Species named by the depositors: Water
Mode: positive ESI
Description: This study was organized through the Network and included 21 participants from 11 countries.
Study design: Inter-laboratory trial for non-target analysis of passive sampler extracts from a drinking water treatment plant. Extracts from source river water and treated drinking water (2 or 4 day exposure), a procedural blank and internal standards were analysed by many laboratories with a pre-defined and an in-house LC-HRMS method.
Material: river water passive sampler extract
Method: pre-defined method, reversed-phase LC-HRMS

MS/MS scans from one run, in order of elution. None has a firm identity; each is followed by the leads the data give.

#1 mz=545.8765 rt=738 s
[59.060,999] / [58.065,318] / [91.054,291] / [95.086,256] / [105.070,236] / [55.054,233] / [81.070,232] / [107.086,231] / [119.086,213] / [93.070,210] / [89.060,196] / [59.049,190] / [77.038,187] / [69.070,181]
Fragments with one fitting formula: 119.086 C9H11+, 107.086 C8H11+, 105.070 C8H9+, 95.086 C7H11+, 93.070 C7H9+, 91.054 C7H7+, 89.060 C4H9O2+, 81.070 C6H9+, 77.038 C6H5+, 69.070 C5H9+, 59.060 C2H7N2+, 59.049 C3H7O+, 58.065 C3H8N+, 55.054 C4H7+. Commonly read as 91.054 (benzyl or tropylium), 89.060 (polyethylene glycol unit), though other structures fit.

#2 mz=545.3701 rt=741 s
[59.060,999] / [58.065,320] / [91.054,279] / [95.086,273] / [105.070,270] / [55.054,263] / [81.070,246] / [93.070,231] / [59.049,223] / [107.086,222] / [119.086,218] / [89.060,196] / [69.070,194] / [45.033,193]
Fragments with one fitting formula: 119.086 C9H11+, 107.086 C8H11+, 105.070 C8H9+, 95.086 C7H11+, 93.070 C7H9+, 91.054 C7H7+, 89.060 C4H9O2+, 81.070 C6H9+, 69.070 C5H9+, 59.060 C2H7N2+, 59.049 C3H7O+, 58.065 C3H8N+, 55.054 C4H7+. Commonly read as 91.054 (benzyl or tropylium), 89.060 (polyethylene glycol unit), though other structures fit.

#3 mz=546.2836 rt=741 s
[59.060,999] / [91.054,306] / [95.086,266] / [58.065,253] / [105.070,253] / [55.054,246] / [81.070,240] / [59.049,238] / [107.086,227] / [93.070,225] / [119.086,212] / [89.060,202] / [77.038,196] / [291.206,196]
Tentative formulas, best first: C25H44N3O8S+ (score 0.43, explains 91%). Fragments with one fitting formula: 119.086 C9H11+, 107.086 C8H11+, 105.070 C8H9+, 95.086 C7H11+, 93.070 C7H9+, 91.054 C7H7+, 89.060 C4H9O2+, 81.070 C6H9+, 77.038 C6H5+, 59.060 C2H7N2+, 59.049 C3H7O+, 58.065 C3H8N+, 55.054 C4H7+. Commonly read as 91.054 (benzyl or tropylium), 89.060 (polyethylene glycol unit), though other structures fit.

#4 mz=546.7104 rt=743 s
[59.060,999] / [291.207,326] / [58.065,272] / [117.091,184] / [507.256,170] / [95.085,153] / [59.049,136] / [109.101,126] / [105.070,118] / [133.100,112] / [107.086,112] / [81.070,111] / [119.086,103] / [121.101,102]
Fragments with one fitting formula: 121.101 C9H13+, 119.086 C9H11+, 117.091 C6H13O2+, 109.101 C8H13+, 107.086 C8H11+, 105.070 C8H9+, 95.085 C7H11+, 81.070 C6H9+, 59.060 C2H7N2+, 59.049 C3H7O+, 58.065 C3H8N+.

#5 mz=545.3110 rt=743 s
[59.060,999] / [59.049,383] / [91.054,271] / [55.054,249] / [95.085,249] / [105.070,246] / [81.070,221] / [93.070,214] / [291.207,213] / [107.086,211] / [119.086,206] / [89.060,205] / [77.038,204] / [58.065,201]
Fragments with one fitting formula: 119.086 C9H11+, 107.086 C8H11+, 105.070 C8H9+, 95.085 C7H11+, 93.070 C7H9+, 91.054 C7H7+, 89.060 C4H9O2+, 81.070 C6H9+, 77.038 C6H5+, 59.060 C2H7N2+, 59.049 C3H7O+, 58.065 C3H8N+, 55.054 C4H7+. Commonly read as 91.054 (benzyl or tropylium), 89.060 (polyethylene glycol unit), though other structures fit.

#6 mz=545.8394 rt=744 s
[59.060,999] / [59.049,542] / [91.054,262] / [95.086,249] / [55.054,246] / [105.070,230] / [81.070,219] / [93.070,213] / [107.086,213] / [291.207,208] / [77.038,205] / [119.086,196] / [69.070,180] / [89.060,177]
Fragments with one fitting formula: 119.086 C9H11+, 107.086 C8H11+, 105.070 C8H9+, 95.086 C7H11+, 93.070 C7H9+, 91.054 C7H7+, 89.060 C4H9O2+, 81.070 C6H9+, 77.038 C6H5+, 69.070 C5H9+, 59.060 C2H7N2+, 59.049 C3H7O+, 55.054 C4H7+. Commonly read as 91.054 (benzyl or tropylium), 89.060 (polyethylene glycol unit), though other structures fit.

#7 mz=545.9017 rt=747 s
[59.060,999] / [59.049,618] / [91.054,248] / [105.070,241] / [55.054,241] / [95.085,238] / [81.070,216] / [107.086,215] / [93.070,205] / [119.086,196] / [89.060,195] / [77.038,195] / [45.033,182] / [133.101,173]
Fragments with one fitting formula: 119.086 C9H11+, 107.086 C8H11+, 105.070 C8H9+, 95.085 C7H11+, 93.070 C7H9+, 91.054 C7H7+, 89.060 C4H9O2+, 81.070 C6H9+, 77.038 C6H5+, 59.060 C2H7N2+, 59.049 C3H7O+, 55.054 C4H7+. Commonly read as 91.054 (benzyl or tropylium), 89.060 (polyethylene glycol unit), though other structures fit.

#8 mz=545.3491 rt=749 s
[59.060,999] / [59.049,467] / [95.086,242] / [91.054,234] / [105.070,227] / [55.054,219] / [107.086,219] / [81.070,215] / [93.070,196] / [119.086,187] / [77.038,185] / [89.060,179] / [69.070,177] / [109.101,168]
Fragments with one fitting formula: 119.086 C9H11+, 109.101 C8H13+, 107.086 C8H11+, 105.070 C8H9+, 95.086 C7H11+, 93.070 C7H9+, 91.054 C7H7+, 89.060 C4H9O2+, 81.070 C6H9+, 77.038 C6H5+, 69.070 C5H9+, 59.060 C2H7N2+, 59.049 C3H7O+, 55.054 C4H7+. Commonly read as 91.054 (benzyl or tropylium), 89.060 (polyethylene glycol unit), though other structures fit.

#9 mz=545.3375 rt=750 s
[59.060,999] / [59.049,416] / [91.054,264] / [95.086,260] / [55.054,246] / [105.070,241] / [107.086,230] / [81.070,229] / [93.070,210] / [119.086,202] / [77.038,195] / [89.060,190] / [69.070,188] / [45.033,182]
Tentative formulas, best first: C34H45N2O4+ (score 0.21, explains 92%). Fragments with one fitting formula: 119.086 C9H11+, 107.086 C8H11+, 105.070 C8H9+, 95.086 C7H11+, 93.070 C7H9+, 91.054 C7H7+, 89.060 C4H9O2+, 81.070 C6H9+, 77.038 C6H5+, 69.070 C5H9+, 59.060 C2H7N2+, 59.049 C3H7O+, 55.054 C4H7+, 45.033 C2H5O+. Commonly read as 91.054 (benzyl or tropylium), 89.060 (polyethylene glycol unit), though other structures fit.

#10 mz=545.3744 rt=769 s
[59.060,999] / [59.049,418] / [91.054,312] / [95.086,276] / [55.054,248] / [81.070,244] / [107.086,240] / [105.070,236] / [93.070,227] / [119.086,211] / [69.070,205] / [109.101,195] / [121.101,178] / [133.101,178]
Tentative formulas, best first: C35H49N2O3+ (score 0.13, explains 100%). Fragments with one fitting formula: 121.101 C9H13+, 119.086 C9H11+, 109.101 C8H13+, 107.086 C8H11+, 105.070 C8H9+, 95.086 C7H11+, 93.070 C7H9+, 91.054 C7H7+, 81.070 C6H9+, 69.070 C5H9+, 59.060 C2H7N2+, 59.049 C3H7O+, 55.054 C4H7+. Commonly read as 91.054 (benzyl or tropylium), though other structures fit.

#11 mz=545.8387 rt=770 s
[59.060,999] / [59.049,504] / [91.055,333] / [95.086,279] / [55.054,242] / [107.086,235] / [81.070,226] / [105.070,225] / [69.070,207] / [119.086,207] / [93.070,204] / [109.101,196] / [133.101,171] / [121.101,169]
Fragments with one fitting formula: 121.101 C9H13+, 119.086 C9H11+, 109.101 C8H13+, 107.086 C8H11+, 105.070 C8H9+, 95.086 C7H11+, 93.070 C7H9+, 91.055 C7H7+, 81.070 C6H9+, 69.070 C5H9+, 59.060 C2H7N2+, 59.049 C3H7O+, 55.054 C4H7+. Commonly read as 91.055 (benzyl or tropylium), though other structures fit.

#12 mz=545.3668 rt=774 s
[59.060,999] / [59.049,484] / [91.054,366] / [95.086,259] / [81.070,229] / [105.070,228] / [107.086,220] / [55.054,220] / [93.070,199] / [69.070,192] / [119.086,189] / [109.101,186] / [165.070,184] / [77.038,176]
Fragments with one fitting formula: 119.086 C9H11+, 109.101 C8H13+, 107.086 C8H11+, 105.070 C8H9+, 95.086 C7H11+, 93.070 C7H9+, 91.054 C7H7+, 81.070 C6H9+, 77.038 C6H5+, 69.070 C5H9+, 59.060 C2H7N2+, 59.049 C3H7O+, 55.054 C4H7+. Commonly read as 91.054 (benzyl or tropylium), though other structures fit.

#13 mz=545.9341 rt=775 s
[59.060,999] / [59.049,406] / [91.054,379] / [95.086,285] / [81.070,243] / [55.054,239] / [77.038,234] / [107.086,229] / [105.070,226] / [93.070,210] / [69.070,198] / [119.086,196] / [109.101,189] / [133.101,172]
Fragments with one fitting formula: 119.086 C9H11+, 109.101 C8H13+, 107.086 C8H11+, 105.070 C8H9+, 95.086 C7H11+, 93.070 C7H9+, 91.054 C7H7+, 81.070 C6H9+, 77.038 C6H5+, 69.070 C5H9+, 59.060 C2H7N2+, 59.049 C3H7O+, 55.054 C4H7+. Commonly read as 91.054 (benzyl or tropylium), though other structures fit.

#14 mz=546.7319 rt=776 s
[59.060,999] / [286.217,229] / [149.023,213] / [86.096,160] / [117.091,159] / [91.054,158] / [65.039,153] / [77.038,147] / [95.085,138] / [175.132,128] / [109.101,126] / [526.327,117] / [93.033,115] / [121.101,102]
Fragments with one fitting formula: 121.101 C9H13+, 117.091 C6H13O2+, 109.101 C8H13+, 95.085 C7H11+, 93.033 C6H5O+, 91.054 C7H7+, 86.096 C5H12N+, 77.038 C6H5+, 65.039 C5H5+, 59.060 C2H7N2+. Commonly read as 91.054 (benzyl or tropylium), 86.096 (leucine or isoleucine immonium), though other structures fit.

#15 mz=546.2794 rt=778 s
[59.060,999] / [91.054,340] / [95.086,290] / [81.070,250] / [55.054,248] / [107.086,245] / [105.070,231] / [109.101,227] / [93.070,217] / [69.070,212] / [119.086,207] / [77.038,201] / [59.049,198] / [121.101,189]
Fragments with one fitting formula: 121.101 C9H13+, 119.086 C9H11+, 109.101 C8H13+, 107.086 C8H11+, 105.070 C8H9+, 95.086 C7H11+, 93.070 C7H9+, 91.054 C7H7+, 81.070 C6H9+, 77.038 C6H5+, 69.070 C5H9+, 59.060 C2H7N2+, 59.049 C3H7O+, 55.054 C4H7+. Commonly read as 91.054 (benzyl or tropylium), though other structures fit.

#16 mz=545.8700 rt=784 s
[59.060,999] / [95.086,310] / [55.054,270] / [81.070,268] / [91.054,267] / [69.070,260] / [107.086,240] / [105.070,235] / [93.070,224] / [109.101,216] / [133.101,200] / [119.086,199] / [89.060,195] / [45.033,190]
Fragments with one fitting formula: 119.086 C9H11+, 109.101 C8H13+, 107.086 C8H11+, 105.070 C8H9+, 95.086 C7H11+, 93.070 C7H9+, 91.054 C7H7+, 89.060 C4H9O2+, 81.070 C6H9+, 69.070 C5H9+, 59.060 C2H7N2+, 55.054 C4H7+, 45.033 C2H5O+. Commonly read as 91.054 (benzyl or tropylium), 89.060 (polyethylene glycol unit), though other structures fit.

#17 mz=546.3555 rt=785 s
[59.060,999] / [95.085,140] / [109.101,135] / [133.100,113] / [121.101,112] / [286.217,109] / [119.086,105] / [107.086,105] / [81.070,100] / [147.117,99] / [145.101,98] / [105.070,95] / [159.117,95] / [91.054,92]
Fragments with one fitting formula: 159.117 C12H15+, 147.117 C11H15+, 145.101 C11H13+, 121.101 C9H13+, 119.086 C9H11+, 109.101 C8H13+, 107.086 C8H11+, 105.070 C8H9+, 95.085 C7H11+, 91.054 C7H7+, 81.070 C6H9+, 59.060 C2H7N2+.

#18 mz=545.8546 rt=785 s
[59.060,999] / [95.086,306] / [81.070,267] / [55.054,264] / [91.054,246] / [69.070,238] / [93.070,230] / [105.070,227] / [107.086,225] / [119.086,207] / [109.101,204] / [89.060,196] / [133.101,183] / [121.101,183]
Fragments with one fitting formula: 121.101 C9H13+, 119.086 C9H11+, 109.101 C8H13+, 107.086 C8H11+, 105.070 C8H9+, 95.086 C7H11+, 93.070 C7H9+, 91.054 C7H7+, 89.060 C4H9O2+, 81.070 C6H9+, 69.070 C5H9+, 59.060 C2H7N2+, 55.054 C4H7+. Commonly read as 91.054 (benzyl or tropylium), 89.060 (polyethylene glycol unit), though other structures fit.

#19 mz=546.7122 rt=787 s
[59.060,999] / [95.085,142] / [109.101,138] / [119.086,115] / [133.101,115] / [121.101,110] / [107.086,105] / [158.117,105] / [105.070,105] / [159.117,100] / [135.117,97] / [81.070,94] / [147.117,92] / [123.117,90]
Fragments with one fitting formula: 159.117 C12H15+, 158.117 C8H16NO2+, 147.117 C11H15+, 135.117 C10H15+, 123.117 C9H15+, 121.101 C9H13+, 119.086 C9H11+, 109.101 C8H13+, 107.086 C8H11+, 105.070 C8H9+, 95.085 C7H11+, 81.070 C6H9+, 59.060 C2H7N2+.

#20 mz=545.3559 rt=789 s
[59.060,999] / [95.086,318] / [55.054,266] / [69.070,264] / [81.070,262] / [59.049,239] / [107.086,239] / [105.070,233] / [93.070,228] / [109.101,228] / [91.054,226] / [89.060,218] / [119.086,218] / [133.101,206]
Fragments with one fitting formula: 119.086 C9H11+, 109.101 C8H13+, 107.086 C8H11+, 105.070 C8H9+, 95.086 C7H11+, 93.070 C7H9+, 91.054 C7H7+, 89.060 C4H9O2+, 81.070 C6H9+, 69.070 C5H9+, 59.060 C2H7N2+, 59.049 C3H7O+, 55.054 C4H7+. Commonly read as 91.054 (benzyl or tropylium), 89.060 (polyethylene glycol unit), though other structures fit.

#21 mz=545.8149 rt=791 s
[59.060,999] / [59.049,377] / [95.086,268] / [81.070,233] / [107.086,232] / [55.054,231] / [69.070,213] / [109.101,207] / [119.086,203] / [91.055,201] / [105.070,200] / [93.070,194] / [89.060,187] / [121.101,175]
Fragments with one fitting formula: 121.101 C9H13+, 119.086 C9H11+, 109.101 C8H13+, 107.086 C8H11+, 105.070 C8H9+, 95.086 C7H11+, 93.070 C7H9+, 91.055 C7H7+, 89.060 C4H9O2+, 81.070 C6H9+, 69.070 C5H9+, 59.060 C2H7N2+, 59.049 C3H7O+, 55.054 C4H7+. Commonly read as 91.055 (benzyl or tropylium), 89.060 (polyethylene glycol unit), though other structures fit.

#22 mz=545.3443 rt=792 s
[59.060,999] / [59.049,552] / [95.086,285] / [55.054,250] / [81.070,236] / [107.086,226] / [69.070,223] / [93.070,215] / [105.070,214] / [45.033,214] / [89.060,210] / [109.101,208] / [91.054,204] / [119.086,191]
Tentative formulas, best first: C28H45N6O5+ (score 0.15, explains 100%). Fragments with one fitting formula: 119.086 C9H11+, 109.101 C8H13+, 107.086 C8H11+, 105.070 C8H9+, 95.086 C7H11+, 93.070 C7H9+, 91.054 C7H7+, 89.060 C4H9O2+, 81.070 C6H9+, 69.070 C5H9+, 59.060 C2H7N2+, 59.049 C3H7O+, 55.054 C4H7+, 45.033 C2H5O+. Commonly read as 91.054 (benzyl or tropylium), 89.060 (polyethylene glycol unit), though other structures fit.

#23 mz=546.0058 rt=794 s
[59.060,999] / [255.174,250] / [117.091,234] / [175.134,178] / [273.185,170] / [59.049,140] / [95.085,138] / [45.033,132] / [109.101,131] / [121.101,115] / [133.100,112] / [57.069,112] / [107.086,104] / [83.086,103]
Fragments with one fitting formula: 121.101 C9H13+, 117.091 C6H13O2+, 109.101 C8H13+, 107.086 C8H11+, 95.085 C7H11+, 83.086 C6H11+, 59.060 C2H7N2+, 59.049 C3H7O+, 57.069 C4H9+.

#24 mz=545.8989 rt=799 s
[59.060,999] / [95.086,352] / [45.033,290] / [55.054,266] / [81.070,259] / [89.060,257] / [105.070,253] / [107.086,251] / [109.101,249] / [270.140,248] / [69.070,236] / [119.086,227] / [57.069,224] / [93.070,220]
Fragments with one fitting formula: 119.086 C9H11+, 109.101 C8H13+, 107.086 C8H11+, 105.070 C8H9+, 95.086 C7H11+, 93.070 C7H9+, 89.060 C4H9O2+, 81.070 C6H9+, 69.070 C5H9+, 59.060 C2H7N2+, 57.069 C4H9+, 55.054 C4H7+, 45.033 C2H5O+. Commonly read as 89.060 (polyethylene glycol unit), though other structures fit.

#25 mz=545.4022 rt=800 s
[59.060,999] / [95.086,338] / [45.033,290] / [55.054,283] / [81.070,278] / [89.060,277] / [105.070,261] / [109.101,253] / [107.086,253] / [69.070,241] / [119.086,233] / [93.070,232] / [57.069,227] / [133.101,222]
Fragments with one fitting formula: 119.086 C9H11+, 109.101 C8H13+, 107.086 C8H11+, 105.070 C8H9+, 95.086 C7H11+, 93.070 C7H9+, 89.060 C4H9O2+, 81.070 C6H9+, 69.070 C5H9+, 59.060 C2H7N2+, 57.069 C4H9+, 55.054 C4H7+, 45.033 C2H5O+. Commonly read as 89.060 (polyethylene glycol unit), though other structures fit.

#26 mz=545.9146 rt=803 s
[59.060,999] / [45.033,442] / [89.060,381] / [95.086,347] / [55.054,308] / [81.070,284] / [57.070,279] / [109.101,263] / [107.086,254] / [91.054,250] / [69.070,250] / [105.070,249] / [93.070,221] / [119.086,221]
Fragments with one fitting formula: 119.086 C9H11+, 109.101 C8H13+, 107.086 C8H11+, 105.070 C8H9+, 95.086 C7H11+, 93.070 C7H9+, 91.054 C7H7+, 89.060 C4H9O2+, 81.070 C6H9+, 69.070 C5H9+, 59.060 C2H7N2+, 57.070 C4H9+, 55.054 C4H7+, 45.033 C2H5O+. Commonly read as 91.054 (benzyl or tropylium), 89.060 (polyethylene glycol unit), though other structures fit.

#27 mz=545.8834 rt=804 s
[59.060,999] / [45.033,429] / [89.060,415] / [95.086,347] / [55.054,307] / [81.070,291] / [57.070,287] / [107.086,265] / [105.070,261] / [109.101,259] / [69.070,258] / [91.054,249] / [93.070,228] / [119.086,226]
Fragments with one fitting formula: 119.086 C9H11+, 109.101 C8H13+, 107.086 C8H11+, 105.070 C8H9+, 95.086 C7H11+, 93.070 C7H9+, 91.054 C7H7+, 89.060 C4H9O2+, 81.070 C6H9+, 69.070 C5H9+, 59.060 C2H7N2+, 57.070 C4H9+, 55.054 C4H7+, 45.033 C2H5O+. Commonly read as 91.054 (benzyl or tropylium), 89.060 (polyethylene glycol unit), though other structures fit.

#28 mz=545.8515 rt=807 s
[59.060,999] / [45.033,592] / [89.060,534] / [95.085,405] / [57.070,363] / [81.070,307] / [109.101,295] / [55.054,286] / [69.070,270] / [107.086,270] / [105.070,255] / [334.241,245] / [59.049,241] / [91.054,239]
Fragments with one fitting formula: 109.101 C8H13+, 107.086 C8H11+, 105.070 C8H9+, 95.085 C7H11+, 91.054 C7H7+, 89.060 C4H9O2+, 81.070 C6H9+, 69.070 C5H9+, 59.060 C2H7N2+, 59.049 C3H7O+, 57.070 C4H9+, 55.054 C4H7+, 45.033 C2H5O+. Commonly read as 91.054 (benzyl or tropylium), 89.060 (polyethylene glycol unit), though other structures fit.

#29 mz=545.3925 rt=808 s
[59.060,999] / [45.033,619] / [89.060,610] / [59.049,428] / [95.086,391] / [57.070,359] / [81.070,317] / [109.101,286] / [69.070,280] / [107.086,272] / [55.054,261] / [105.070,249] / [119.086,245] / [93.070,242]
Fragments with one fitting formula: 119.086 C9H11+, 109.101 C8H13+, 107.086 C8H11+, 105.070 C8H9+, 95.086 C7H11+, 93.070 C7H9+, 89.060 C4H9O2+, 81.070 C6H9+, 69.070 C5H9+, 59.060 C2H7N2+, 59.049 C3H7O+, 57.070 C4H9+, 55.054 C4H7+, 45.033 C2H5O+. Commonly read as 89.060 (polyethylene glycol unit), though other structures fit.
